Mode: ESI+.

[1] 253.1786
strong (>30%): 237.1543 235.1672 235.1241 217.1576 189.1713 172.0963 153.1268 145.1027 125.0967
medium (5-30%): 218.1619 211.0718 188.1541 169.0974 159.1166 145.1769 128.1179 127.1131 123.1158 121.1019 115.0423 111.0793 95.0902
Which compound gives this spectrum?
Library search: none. Formula: undetermined. Losses from the precursor: H2O to 235.1672, 2 H2O to 217.1576. By mass alone: 128.1179 C6H14N3+, 125.0967 C8H13O+, 121.1019 C9H13+. Eluted at 247 s.

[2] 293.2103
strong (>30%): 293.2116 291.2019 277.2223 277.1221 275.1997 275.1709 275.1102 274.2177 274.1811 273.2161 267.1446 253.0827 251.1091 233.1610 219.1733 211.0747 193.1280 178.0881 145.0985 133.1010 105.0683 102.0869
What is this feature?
Tentative composition C18H29O3+. Some main peaks are unassigned, so the spectrum may be mixed. Eluted at 250 s.

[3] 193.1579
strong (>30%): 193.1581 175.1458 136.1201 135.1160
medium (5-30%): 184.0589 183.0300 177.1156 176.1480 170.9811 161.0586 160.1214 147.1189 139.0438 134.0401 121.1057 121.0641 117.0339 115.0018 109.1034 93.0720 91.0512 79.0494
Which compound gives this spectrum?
Tentative composition C13H21O+. Some main peaks are unassigned, so the spectrum may be mixed. Eluted at 252 s.

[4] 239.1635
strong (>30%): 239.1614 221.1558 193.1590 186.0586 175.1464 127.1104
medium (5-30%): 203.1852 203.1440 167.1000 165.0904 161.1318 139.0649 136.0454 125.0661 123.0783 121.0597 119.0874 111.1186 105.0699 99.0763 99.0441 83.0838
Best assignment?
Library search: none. Formula: undetermined. Losses from the precursor: CH2O2 + H2O to 175.1464. By mass alone: 161.1318 C12H17+, 105.0699 C8H9+. Eluted at 252 s.

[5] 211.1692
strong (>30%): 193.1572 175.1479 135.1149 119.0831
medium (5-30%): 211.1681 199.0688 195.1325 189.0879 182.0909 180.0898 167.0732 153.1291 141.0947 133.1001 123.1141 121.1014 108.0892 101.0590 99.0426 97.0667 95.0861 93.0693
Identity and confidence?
The ion is C13H23O2+. Some main peaks are unassigned, so the spectrum may be mixed. Eluted at 254 s.

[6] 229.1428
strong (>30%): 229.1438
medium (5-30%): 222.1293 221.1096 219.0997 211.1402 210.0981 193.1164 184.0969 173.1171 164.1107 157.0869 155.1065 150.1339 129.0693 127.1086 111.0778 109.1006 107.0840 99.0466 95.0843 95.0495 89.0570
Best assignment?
Tentative composition C12H21O4+. Eluted at 254 s.

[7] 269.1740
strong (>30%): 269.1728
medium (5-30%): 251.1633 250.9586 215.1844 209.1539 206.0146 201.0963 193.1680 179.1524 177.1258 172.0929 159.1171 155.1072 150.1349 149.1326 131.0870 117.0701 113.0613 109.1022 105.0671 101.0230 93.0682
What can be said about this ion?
Tentative composition C15H25O4+. Eluted at 255 s.

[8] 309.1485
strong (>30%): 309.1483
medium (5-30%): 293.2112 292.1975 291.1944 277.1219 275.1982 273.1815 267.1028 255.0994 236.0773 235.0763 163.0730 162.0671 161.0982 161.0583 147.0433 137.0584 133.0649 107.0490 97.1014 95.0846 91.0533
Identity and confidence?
Tentative composition C20H21O3+. Eluted at 259 s.

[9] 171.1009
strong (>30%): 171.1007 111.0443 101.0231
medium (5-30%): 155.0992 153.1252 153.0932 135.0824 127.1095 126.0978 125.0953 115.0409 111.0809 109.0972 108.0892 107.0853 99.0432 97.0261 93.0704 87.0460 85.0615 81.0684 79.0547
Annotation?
The ion is C9H15O3+. A better scan would help confirm this. Eluted at 259 s.

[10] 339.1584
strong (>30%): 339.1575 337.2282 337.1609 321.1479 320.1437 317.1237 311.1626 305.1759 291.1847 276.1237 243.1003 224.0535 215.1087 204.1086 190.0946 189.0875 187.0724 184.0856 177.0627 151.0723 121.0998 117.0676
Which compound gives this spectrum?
Tentative composition C21H23O4+. A better scan would help confirm this. Some main peaks are unassigned, so the spectrum may be mixed. Eluted at 260 s.

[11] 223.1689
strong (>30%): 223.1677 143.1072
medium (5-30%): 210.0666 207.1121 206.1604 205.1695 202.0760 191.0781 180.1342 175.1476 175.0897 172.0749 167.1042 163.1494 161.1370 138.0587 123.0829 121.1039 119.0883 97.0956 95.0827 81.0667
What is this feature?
Tentative composition C14H23O2+. Some main peaks are unassigned, so the spectrum may be mixed. Eluted at 261 s.

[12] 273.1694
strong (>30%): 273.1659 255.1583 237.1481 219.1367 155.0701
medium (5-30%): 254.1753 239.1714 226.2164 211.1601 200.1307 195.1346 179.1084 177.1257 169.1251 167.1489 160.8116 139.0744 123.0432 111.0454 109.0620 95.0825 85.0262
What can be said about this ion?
Tentative composition C14H25O5+. Eluted at 262 s.

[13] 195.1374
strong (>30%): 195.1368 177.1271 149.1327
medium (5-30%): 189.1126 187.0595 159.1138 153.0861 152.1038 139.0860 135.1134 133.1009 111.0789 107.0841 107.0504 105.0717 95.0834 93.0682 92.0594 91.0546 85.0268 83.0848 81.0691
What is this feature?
The ion is C12H19O2+. A better scan would help confirm this. Eluted at 264 s.

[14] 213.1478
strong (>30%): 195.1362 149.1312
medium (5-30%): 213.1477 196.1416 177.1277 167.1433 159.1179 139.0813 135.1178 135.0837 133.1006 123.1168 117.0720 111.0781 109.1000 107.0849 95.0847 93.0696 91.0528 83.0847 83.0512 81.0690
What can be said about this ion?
Likely formula C12H20O3 ([M+H]+, ion C12H21O3+). Eluted at 264 s.

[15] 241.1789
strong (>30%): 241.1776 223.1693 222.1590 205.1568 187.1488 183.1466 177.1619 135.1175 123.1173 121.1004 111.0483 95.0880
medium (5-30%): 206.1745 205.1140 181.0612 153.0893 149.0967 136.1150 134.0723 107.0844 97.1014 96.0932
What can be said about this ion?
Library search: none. Formula: undetermined. Losses from the precursor: 2 H2O to 205.1568, CH2O2 + H2O to 177.1619. By mass alone: 135.1175 C10H15+, 123.1173 C9H15+, 121.1004 C9H13+, 97.1014 C7H13+. Eluted at 264 s.

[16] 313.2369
strong (>30%): 295.2261 [C18H31O3+ (loss of H2O)] 277.2166 [C18H29O2+ (loss of 2 H2O)]
medium (5-30%): 313.2338 [C18H33O4+ precursor] 296.2278 295.1327 278.2182 259.2037 249.2230 [C17H29O+ (loss of CH2O2 + H2O)] 195.1371 [C12H19O2+] 189.1144 173.1177 [C9H17O3+] 165.1277 [C11H17O+] 155.1071 [C9H15O2+] 151.1113 [C10H15O+] 147.1173 [C11H15+] 139.1107 [C9H15O+] 135.1165 [C10H15+] 133.1006 [C10H13+] 125.0961 [C8H13O+] 121.1003 [C9H13+] 109.1013 [C8H13+] 97.1001 [C7H13+]
What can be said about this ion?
The ion is C18H33O4+. A better scan would help confirm this. Confidence 0.91. Eluted at 265 s.

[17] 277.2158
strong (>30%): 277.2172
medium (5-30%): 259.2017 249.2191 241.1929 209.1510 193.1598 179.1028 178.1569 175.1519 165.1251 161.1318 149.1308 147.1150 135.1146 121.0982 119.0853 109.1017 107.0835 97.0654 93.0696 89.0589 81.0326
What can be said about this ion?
The ion is C18H29O2+. Eluted at 268 s.

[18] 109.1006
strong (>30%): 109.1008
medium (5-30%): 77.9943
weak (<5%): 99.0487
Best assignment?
Tentative composition C8H13+. May be an in-source fragment. Eluted at 271 s.

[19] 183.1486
strong (>30%): 183.1487 [C10H19N2O+ precursor] 156.1375 [C9H18NO+ (loss of HCN)]
medium (5-30%): 167.1169 [C9H15N2O+ (loss of CH4)] 166.0956 165.1350 160.0761 159.9680 157.1405 152.0719 142.0701 141.9590 139.1080 138.1301 137.1002 123.0788 121.0991 111.1165 [C8H15+ (loss of C2H4N2O)] 99.0763 95.0844
weak (<5%): 125.0625 112.0381 110.0316
Best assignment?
Tentative composition C10H19N2O+. Confidence 0.57. Eluted at 272 s.

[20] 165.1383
strong (>30%): 165.1399 [C10H17N2+ precursor] 138.1275 [C9H16N+ (loss of HCN)] 111.1157 96.0800 [C6H10N+ (loss of C4H7N)] 82.0643 [C5H8N+ (loss of C5H9N)]
medium (5-30%): 156.1407 150.0755 147.0779 142.0180 139.1322 125.0825 124.0859 121.0995 119.0861 [C9H11+ (loss of CH6N2)] 110.1004 107.0820 106.8743 95.0856 [C7H11+ (loss of C3H6N2)] 84.9590 83.0657
weak (<5%): 124.1437 113.9616
Best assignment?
Likely formula C10H16N2 ([M+H]+, ion C10H17N2+). A better scan would help confirm this. Confidence 0.84. Eluted at 273 s.
Structure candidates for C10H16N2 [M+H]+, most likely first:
- C1=C(C2=NCCCC2)CCCN1 (8%)
- 1-azabicyclo[4.3.1]decane-8-carbonitrile, N#CC1CC2CCCCN(C1)C2 (6%)
- decanedinitrile, N#CCCCCCCCCC#N (4%)
- something else (82%)

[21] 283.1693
strong (>30%): 283.1690 [C19H23O2+ precursor] 107.0492 [C7H7O+]
medium (5-30%): 267.1951 189.1272 [C13H17O+ (loss of C6H6O)] 147.0796 [C10H11O+] 133.0635 111.1133 108.0529
weak (<5%): 267.1446 266.1738 249.1838 247.1702 221.1923 221.1881 190.1296 173.0960 155.1029 147.1152 137.0956 137.0595 [C8H9O2+] 121.0989 109.0610
What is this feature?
Likely formula C19H22O2 ([M+H]+, ion C19H23O2+). Confidence 0.77. Eluted at 274 s.

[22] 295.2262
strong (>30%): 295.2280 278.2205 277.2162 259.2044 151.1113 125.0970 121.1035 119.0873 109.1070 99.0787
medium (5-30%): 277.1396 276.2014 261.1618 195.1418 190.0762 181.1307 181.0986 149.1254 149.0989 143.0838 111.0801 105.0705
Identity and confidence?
The ion is C18H31O3+. Some main peaks are unassigned, so the spectrum may be mixed. Eluted at 275 s.

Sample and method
Listed for the study as a whole: Homo sapiens, environmental samples
MS platform: maXis
Preparation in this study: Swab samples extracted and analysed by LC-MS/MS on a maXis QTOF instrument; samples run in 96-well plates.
This injection: material: house floor surface
Project: Amazon skin and environmental samples
